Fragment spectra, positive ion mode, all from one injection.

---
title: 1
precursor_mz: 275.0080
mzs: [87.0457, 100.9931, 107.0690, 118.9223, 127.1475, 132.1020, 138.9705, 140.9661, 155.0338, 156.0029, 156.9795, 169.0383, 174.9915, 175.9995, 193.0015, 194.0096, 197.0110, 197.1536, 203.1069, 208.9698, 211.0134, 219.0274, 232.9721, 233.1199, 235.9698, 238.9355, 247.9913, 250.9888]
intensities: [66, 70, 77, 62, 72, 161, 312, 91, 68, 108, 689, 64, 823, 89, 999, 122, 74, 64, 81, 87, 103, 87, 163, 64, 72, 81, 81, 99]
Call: Likely metal adduct ion. This scan alone may not settle the call. Elutes at 32 s.

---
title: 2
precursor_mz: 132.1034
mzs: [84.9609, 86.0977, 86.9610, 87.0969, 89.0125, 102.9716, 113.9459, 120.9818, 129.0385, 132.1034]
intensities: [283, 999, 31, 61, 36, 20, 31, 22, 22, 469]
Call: Precursor loses CH2O2 to 86.0977. Elutes at 47 s.

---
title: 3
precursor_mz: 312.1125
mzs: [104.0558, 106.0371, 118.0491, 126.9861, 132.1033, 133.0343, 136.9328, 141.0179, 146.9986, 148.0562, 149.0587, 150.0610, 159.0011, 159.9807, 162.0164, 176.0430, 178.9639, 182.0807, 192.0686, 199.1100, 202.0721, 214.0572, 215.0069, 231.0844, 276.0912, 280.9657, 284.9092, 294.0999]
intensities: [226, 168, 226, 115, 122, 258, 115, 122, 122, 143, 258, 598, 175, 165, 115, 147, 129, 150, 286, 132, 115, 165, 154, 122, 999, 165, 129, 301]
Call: Precursor loses C6H10O5 to 150.0610. Elutes at 40 s.

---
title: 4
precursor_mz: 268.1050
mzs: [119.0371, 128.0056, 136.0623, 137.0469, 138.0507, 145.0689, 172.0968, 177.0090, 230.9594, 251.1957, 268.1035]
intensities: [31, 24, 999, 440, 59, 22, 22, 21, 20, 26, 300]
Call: Likely Adenosine, Nc1ncnc2c1ncn2C1OC(CO)C(O)C1O (C10H13N5O4, [M+H]+). Likely class: Purine nucleosides. Elutes at 45 s.
Structure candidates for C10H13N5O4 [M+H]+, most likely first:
- Adenosine, Nc1ncnc2c1ncn2C1OC(CO)C(O)C1O 81%
- none of these 19%
Annotated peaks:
- 136.0623 C5H6N5+ protonated adenine
- 137.0469 C5H5N4O+
- 268.1035 precursor

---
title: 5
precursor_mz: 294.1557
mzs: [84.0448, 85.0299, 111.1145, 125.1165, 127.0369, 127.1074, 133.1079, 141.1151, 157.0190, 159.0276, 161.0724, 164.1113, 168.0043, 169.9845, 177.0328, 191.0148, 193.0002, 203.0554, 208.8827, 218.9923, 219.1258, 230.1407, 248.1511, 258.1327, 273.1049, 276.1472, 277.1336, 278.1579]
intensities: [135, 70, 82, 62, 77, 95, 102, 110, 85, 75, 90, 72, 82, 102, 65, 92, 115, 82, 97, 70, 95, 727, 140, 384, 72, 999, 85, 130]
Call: Best ion formula, uncertain: C12H24NO7+. Elutes at 47 s.
Annotated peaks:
- 84.0448 C4H6NO+
- 85.0299 C4H5O2+
- 230.1407 C11H20NO4+ (CH2O2 + H2O lost)
- 248.1511 C11H22NO5+ (CH2O2 lost)
- 276.1472 C12H22NO6+ (H2O lost)

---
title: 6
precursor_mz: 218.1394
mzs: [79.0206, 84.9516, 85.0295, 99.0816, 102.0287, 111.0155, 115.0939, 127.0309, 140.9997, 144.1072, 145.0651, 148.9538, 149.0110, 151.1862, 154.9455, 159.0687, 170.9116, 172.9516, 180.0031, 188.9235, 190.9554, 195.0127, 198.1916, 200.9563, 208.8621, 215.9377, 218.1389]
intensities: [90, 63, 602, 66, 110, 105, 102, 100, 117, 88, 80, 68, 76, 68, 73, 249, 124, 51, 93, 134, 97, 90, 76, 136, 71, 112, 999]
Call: Not annotated. Elutes at 42 s.

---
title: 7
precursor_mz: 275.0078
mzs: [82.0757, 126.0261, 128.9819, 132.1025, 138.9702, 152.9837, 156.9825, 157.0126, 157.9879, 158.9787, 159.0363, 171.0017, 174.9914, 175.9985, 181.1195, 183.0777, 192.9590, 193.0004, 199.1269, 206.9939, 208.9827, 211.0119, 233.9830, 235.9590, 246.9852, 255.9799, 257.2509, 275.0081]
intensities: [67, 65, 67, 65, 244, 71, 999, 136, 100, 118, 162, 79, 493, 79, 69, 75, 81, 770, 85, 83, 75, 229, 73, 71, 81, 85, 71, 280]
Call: Likely metal adduct ion. This scan alone may not settle the call. Elutes at 31 s.

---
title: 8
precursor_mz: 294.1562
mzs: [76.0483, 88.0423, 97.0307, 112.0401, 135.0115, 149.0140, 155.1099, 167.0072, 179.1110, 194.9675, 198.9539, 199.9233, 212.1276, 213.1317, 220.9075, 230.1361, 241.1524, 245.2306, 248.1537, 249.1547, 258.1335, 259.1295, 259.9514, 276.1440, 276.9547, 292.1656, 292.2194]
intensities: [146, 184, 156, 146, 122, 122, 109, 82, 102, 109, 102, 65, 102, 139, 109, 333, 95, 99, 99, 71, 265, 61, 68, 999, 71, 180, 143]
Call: Best ion formula, uncertain: C12H24NO7+. This scan alone may not settle the call. Elutes at 46 s.

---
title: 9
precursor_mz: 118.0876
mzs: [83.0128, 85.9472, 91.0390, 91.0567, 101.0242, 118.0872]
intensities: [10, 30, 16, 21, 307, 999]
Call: Unknown. Elutes at 33 s.

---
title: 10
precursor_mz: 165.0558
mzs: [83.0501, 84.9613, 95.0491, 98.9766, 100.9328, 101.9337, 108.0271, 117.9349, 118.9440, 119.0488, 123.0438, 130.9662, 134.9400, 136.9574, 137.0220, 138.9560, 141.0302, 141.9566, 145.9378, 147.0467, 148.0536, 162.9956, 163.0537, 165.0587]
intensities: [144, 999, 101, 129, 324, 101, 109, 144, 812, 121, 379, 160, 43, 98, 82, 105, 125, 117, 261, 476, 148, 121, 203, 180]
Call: Best ion formula, uncertain: C9H9O3+. This scan alone may not settle the call. Much of the strong signal is not assigned to this ion. Elutes at 39 s.

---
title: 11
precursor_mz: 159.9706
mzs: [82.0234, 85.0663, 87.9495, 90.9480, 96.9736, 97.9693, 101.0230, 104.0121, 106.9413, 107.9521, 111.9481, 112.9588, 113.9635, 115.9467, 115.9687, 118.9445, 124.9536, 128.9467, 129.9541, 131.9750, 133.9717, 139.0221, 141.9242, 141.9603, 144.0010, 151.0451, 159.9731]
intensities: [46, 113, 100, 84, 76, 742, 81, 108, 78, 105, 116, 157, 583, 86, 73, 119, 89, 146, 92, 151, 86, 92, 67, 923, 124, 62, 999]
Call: Likely inorganic or metal-containing ion. Elutes at 41 s.

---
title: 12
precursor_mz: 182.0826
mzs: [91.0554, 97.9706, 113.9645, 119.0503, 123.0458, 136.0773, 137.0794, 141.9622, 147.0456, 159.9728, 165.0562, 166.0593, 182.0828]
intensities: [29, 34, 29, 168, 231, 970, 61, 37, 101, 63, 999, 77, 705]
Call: Likely Tyrosine, NC(Cc1ccc(O)cc1)C(=O)O (C9H11NO3, [M+H]+). Likely class: Carboxylic acids and derivatives. Elutes at 34 s.
Structure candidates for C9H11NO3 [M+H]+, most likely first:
- Tyrosine, NC(Cc1ccc(O)cc1)C(=O)O 89%
- none of these 11%
Annotated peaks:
- 119.0503 C8H7O+ (CH5NO2 lost)
- 123.0458 C7H7O2+ (C2H5NO lost)
- 136.0773 C8H10NO+ tyrosine immonium
- 147.0456 C9H7O2+ (H2O + NH3 lost)
- 165.0562 C9H9O3+ (NH3 lost)
- 182.0828 precursor

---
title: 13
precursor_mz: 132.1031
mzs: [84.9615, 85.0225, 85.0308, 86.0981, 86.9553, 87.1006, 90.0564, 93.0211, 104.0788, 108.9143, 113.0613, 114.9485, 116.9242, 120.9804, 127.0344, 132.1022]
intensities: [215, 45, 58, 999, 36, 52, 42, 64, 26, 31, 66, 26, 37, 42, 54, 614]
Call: Precursor loses CH2O2 to 86.0981. Elutes at 47 s.

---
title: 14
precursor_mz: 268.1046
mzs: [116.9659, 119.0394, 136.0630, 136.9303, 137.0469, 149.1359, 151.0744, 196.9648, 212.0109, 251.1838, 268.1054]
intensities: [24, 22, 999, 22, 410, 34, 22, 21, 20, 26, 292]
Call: C10H14N5O4+; most likely C10H13N5O4 as [M+H]+. No structure assigned. Likely class: Purine nucleosides. This scan alone may not settle the call. Elutes at 44 s.
Structure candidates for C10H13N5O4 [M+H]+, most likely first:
- Adenosine, Nc1ncnc2c1ncn2C1OC(CO)C(O)C1O 31%
- 2-(6-aminopurin-9-yl)-5-methoxyoxolane-3,4-diol, COC1OC(n2cnc3c(N)ncnc32)C(O)C1O 3%
- 2-(hydroxymethyl)-5-(2-imino-1H-purin-9-yl)oxolane-3,4-diol, N=c1nc2c(c[nH]1)ncn2C1OC(CO)C(O)C1O 3%
- none of these 63%
Annotated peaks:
- 136.0630 C5H6N5+
- 137.0469 C5H5N4O+
- 268.1054 precursor

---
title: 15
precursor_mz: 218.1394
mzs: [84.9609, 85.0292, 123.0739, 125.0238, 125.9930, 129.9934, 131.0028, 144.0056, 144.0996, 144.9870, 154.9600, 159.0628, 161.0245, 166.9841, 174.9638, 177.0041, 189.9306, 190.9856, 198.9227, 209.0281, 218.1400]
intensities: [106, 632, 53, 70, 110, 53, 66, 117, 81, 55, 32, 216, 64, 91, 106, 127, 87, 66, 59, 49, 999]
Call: Composition C10H20NO4+; not identified further. Elutes at 41 s.

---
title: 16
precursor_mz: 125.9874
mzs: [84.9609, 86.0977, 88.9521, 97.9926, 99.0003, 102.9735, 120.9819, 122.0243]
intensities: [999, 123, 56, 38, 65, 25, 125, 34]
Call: Likely inorganic or metal-containing ion. Elutes at 35 s.

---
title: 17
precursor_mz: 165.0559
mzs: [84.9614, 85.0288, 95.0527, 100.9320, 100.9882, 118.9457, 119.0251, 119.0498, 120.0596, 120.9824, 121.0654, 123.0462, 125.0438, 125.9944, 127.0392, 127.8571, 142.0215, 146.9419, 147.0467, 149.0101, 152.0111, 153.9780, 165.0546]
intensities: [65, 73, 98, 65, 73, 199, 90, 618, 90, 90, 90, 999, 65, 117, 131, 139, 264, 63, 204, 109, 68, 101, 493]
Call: Precursor loses H2O to 147.0467, C2H2O to 123.0462. Elutes at 28 s.

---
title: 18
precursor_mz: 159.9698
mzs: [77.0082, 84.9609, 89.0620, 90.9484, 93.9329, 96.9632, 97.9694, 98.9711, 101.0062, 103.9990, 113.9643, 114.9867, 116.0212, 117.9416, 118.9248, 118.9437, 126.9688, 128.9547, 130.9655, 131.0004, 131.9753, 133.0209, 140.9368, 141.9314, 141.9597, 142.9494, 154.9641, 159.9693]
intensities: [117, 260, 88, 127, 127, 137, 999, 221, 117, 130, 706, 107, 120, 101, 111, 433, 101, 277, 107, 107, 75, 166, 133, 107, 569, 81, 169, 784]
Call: Precursor loses H2O to 141.9597, CH2O2 to 113.9643. Elutes at 39 s.

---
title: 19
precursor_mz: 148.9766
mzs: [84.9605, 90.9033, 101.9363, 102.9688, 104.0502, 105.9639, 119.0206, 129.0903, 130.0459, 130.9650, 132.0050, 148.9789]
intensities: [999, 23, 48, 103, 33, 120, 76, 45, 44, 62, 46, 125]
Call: Likely iron adduct ion: FeC2H7NO3+. Elutes at 44 s.

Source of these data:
Sample origin: Mus musculus
Acquired on: maXis 4G
Extract: methanol
Dose: 10x dilution
Setting: germ-free
Material: peripheral blood plasma
Project: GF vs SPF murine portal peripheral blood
